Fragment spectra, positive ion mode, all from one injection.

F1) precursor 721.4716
    57.0707 : 172 = C4H9+
    59.0500 : 683 = C3H7O+
    71.0863 : 210 = C5H11+
    73.0291 : 204 = C3H5O2+
    87.0446 : 330 = C4H7O2+
    89.0603 : 999 = C4H9O2+
    103.0758 : 134 = C5H11O2+
    105.0339 : 474 = C7H5O+
    113.0600 : 983 = C6H9O2+
    133.0860 : 341
    149.0233 : 681
    173.0597 : 141
    223.0632 : 190 = C11H11O5+
    227.2004 : 541 = C14H27O2+
    228.2038 : 294
    229.2066 : 132
    244.2633 : 264
    721.4697 : 629 = C35H70NaO13+ (precursor)
Call: Tentatively CCCCCCCCCCCC(=O)OCCOCCOCCOCCOCCOCCOCCOCCOCCOCCOCCOC or a related isomer (C35H70O13, [M+Na]+). This ion alone may not settle the call. (p = 0.57). Retention 26.7 min.

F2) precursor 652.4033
    57.0343 : 86 = C3H5O+
    57.0707 : 203 = C4H9+
    59.0499 : 476 = C3H7O+
    71.0863 : 245 = C5H11+
    73.0291 : 115 = C3H5O2+
    73.0655 : 80 = C4H9O+
    85.1018 : 236 = C6H13+
    87.0447 : 227 = C4H7O2+
    89.0603 : 999 = C4H9O2+
    105.0339 : 218 = C7H5O+
    113.0600 : 450 = C6H9O2+
    117.0912 : 90 = C6H13O2+
    125.0000 : 855 = C4H6KO2+
    133.0860 : 294
    149.0234 : 204
    169.0260 : 306 = C6H10KO3+
    227.2003 : 114 = C14H27O2+
    244.2632 : 150 = C15H34NO+
Call: Best ion formula, uncertain: C30H63KNO11+. This ion alone may not settle the call. (p = 0.76). Retention 26.7 min.

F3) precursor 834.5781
    59.0500 : 187 = C3H7O+
    69.0343 : 121 = C4H5O+
    73.0292 : 120 = C3H5O2+
    87.0447 : 173 = C4H7O2+
    89.0603 : 679 = C4H9O2+
    101.0602 : 61 = C5H9O2+
    103.0758 : 49 = C5H11O2+
    105.0339 : 428 = C7H5O+
    113.0601 : 999 = C6H9O2+
    114.0633 : 69
    133.0861 : 207
    167.0702 : 45 = C9H11O3+
    169.1009 : 41 = C13H13+
    173.0597 : 142
    175.0754 : 57 = C11H11O2+
    227.2005 : 767 = C14H27O2+
    228.2040 : 158
Call: Best ion formula, uncertain: C40H84NO16+. (p = 0.51). Retention 26.7 min.
Candidates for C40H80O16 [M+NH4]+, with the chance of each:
- 13% CCCCCCCCCCCC(=O)OCCOCCOCCOCCOCCOCCOCCOCCOCCOCCOCCOCCOCCOCCO
- 87% not listed

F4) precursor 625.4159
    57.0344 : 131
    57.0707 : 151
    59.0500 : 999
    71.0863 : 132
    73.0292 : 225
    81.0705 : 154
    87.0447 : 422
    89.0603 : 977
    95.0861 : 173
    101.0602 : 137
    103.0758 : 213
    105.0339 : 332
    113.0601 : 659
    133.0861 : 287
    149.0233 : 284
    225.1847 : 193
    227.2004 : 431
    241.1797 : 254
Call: By mass alone: 89.0603 C4H9O2+, 87.0447 C4H7O2+, 81.0705 C6H9+, 73.0292 C3H5O2+, 71.0863 C5H11+, 59.0500 C3H7O+, 57.0707 C4H9+, 57.0344 C3H5O+. Retention 26.8 min.

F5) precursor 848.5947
    59.0499 : 248 = C3H7O+
    73.0291 : 41 = C3H5O2+
    87.0447 : 54 = C4H7O2+
    89.0603 : 186 = C4H9O2+
    103.0758 : 174 = C5H11O2+
    105.0339 : 117 = C7H5O+
    113.0600 : 263 = C6H9O2+
    133.0860 : 58
    227.2004 : 999 = C14H27O2+
    228.2037 : 154
Call: Likely CCCCCCCCCCCC(=O)OCCOCCOCCOCCOCCOCCOCCOCCOCCOCCOCCOCCOCCOCCOC or a close isomer (C41H82O16, [M+NH4]+). (p = 0.74). Retention 26.8 min.
Candidates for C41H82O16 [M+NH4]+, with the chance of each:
- 74% CCCCCCCCCCCC(=O)OCCOCCOCCOCCOCCOCCOCCOCCOCCOCCOCCOCCOCCOCCOC
- 26% not listed

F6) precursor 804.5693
    59.0499 : 243 = C3H7O+
    89.0603 : 107 = C4H9O2+
    103.0758 : 179 = C5H11O2+
    105.0338 : 53 = C7H5O+
    113.0600 : 113 = C6H9O2+
    227.2004 : 999 = C14H27O2+
    228.2037 : 152
Call: Likely CCCCCCCCCCCC(=O)OCCOCCOCCOCCOCCOCCOCCOCCOCCOCCOCCOCCOCCOC or a close isomer (C39H78O15, [M+NH4]+). (p = 0.70). Retention 26.8 min.
Candidates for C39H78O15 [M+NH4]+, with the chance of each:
- 70% CCCCCCCCCCCC(=O)OCCOCCOCCOCCOCCOCCOCCOCCOCCOCCOCCOCCOCCOC
- 30% not listed

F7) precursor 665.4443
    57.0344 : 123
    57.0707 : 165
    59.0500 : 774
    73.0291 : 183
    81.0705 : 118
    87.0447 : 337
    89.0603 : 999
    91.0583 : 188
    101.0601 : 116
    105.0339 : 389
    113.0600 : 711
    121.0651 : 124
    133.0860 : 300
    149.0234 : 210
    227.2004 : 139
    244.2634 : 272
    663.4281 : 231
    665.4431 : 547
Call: By mass alone: 89.0603 C4H9O2+, 87.0447 C4H7O2+, 81.0705 C6H9+, 73.0291 C3H5O2+, 59.0500 C3H7O+, 57.0707 C4H9+, 57.0344 C3H5O+. Retention 26.8 min.

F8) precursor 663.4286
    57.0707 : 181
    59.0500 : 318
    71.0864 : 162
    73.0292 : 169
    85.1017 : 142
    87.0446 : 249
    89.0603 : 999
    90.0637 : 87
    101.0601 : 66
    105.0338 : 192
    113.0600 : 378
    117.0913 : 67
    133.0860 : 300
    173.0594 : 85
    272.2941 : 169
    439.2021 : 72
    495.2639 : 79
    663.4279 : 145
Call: By mass alone: 89.0603 C4H9O2+, 87.0446 C4H7O2+, 85.1017 C6H13+, 73.0292 C3H5O2+, 71.0864 C5H11+, 59.0500 C3H7O+, 57.0707 C4H9+. Retention 26.8 min.

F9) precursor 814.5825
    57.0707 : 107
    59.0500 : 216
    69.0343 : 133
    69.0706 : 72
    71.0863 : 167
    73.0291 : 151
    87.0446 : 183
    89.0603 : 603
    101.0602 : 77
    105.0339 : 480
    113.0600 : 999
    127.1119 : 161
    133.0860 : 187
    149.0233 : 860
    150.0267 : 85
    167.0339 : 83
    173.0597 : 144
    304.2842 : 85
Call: By mass alone: 89.0603 C4H9O2+, 87.0446 C4H7O2+, 73.0291 C3H5O2+, 71.0863 C5H11+, 69.0706 C5H9+, 59.0500 C3H7O+, 57.0707 C4H9+. Retention 26.9 min.

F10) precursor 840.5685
    59.0500 : 186 = C3H7O+
    69.0343 : 127 = C4H5O+
    73.0292 : 125 = C3H5O2+
    86.0971 : 46 = C5H12N+
    87.0447 : 236 = C4H7O2+
    89.0603 : 797
    101.0603 : 55 = C5H9O2+
    105.0340 : 451 = C7H5O+
    113.0601 : 999 = C6H9O2+
    114.0633 : 65
    119.0860 : 50 = C9H11+
    121.0651 : 82 = C8H9O+
    133.0861 : 269
    149.0235 : 65
    167.0705 : 46 = C9H11O3+
    173.0599 : 144
    175.0758 : 63 = C11H11O2+
    233.1899 : 82 = C16H25O+
Call: Best ion formula, uncertain: C46H83NO10P+. This spectrum alone may not be enough to confirm it. (p = 0.57). Retention 26.9 min.

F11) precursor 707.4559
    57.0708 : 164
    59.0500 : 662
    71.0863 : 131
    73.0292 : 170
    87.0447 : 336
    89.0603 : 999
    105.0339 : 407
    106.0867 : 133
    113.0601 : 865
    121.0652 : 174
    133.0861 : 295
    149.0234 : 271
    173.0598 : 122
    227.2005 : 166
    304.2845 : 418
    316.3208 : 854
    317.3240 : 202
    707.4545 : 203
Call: By mass alone: 106.0867 C4H12NO2+, 89.0603 C4H9O2+, 87.0447 C4H7O2+, 73.0292 C3H5O2+, 71.0863 C5H11+, 59.0500 C3H7O+, 57.0708 C4H9+. Retention 26.9 min.

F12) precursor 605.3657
    57.0343 : 160 = C3H5O+
    57.0708 : 127 = C4H9+
    59.0500 : 999 = C3H7O+
    71.0863 : 100 = C5H11+
    73.0292 : 202 = C3H5O2+
    81.0705 : 106 = C6H9+
    87.0447 : 365 = C4H7O2+
    89.0603 : 833 = C4H9O2+
    103.0758 : 103 = C5H11O2+
    105.0339 : 260 = C7H5O+
    113.0601 : 453 = C6H9O2+
    115.0757 : 104 = C6H11O2+
    117.0913 : 146 = C6H13O2+
    133.0861 : 262
    173.0596 : 100
    175.0755 : 101 = C11H11O2+
    214.2530 : 104
    227.2004 : 122 = C14H27O2+
Call: Tentatively CCCCCCCCCCCC(=O)OCCOCCOCCOCCOCCOCCOCCOCCOC or a related isomer (C29H58O10, [M+K]+). This ion alone may not settle the call. (p = 0.56). Retention 26.9 min.

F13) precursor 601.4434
    57.0342 : 54 = C3H5O+
    57.0707 : 219 = C4H9+
    59.0500 : 327 = C3H7O+
    71.0863 : 260 = C5H11+
    73.0292 : 42 = C3H5O2+
    73.0655 : 83 = C4H9O+
    85.1018 : 192 = C6H13+
    87.0445 : 173 = C4H7O2+
    89.0603 : 999
    90.0637 : 67
    113.0598 : 92 = C6H9O2+
    117.0913 : 71 = C6H13O2+
    133.0860 : 202
    213.1848 : 111 = C13H25O2+
    227.2008 : 93 = C14H27O2+
Call: Best ion formula, uncertain: C35H62NaO6+. This spectrum alone may not be enough to confirm it. (p = 0.56). Retention 26.9 min.

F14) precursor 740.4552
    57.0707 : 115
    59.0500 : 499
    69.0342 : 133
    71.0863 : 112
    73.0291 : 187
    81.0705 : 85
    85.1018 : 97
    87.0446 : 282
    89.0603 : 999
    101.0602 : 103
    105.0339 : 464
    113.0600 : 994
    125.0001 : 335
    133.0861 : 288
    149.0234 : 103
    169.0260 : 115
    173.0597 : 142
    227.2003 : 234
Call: By mass alone: 89.0603 C4H9O2+, 87.0446 C4H7O2+, 85.1018 C6H13+, 81.0705 C6H9+, 73.0291 C3H5O2+, 71.0863 C5H11+, 59.0500 C3H7O+, 57.0707 C4H9+. Formula candidates: C37H67NNaO12+, score 0.08. Retention 27.0 min.

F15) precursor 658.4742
    59.0499 : 88 = C3H7O+
    87.0446 : 45 = C4H7O2+
    89.0602 : 232 = C4H9O2+
    133.0859 : 65
    227.2003 : 999 = C14H27O2+
    228.2037 : 252
Call: Tentatively CCCCCCCCCCCC(=O)OCCOCCOCCOCCOCCOCCOCCOCCOCCOCCO or a related isomer (C32H64O12, [M+NH4]+). Likely class: Fatty Acyls. (p = 0.52). Retention 27.0 min.
Candidates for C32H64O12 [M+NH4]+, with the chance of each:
- 40% CCCCCCCCCCCC(=O)OCCOCCOCCOCCOCCOCCOCCOCCOCCOCCO
- 60% not listed

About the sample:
Source: Theonella swinhoei
Mass spectrometer: Q Exactive
Strain: yellow chemotype
Dataset: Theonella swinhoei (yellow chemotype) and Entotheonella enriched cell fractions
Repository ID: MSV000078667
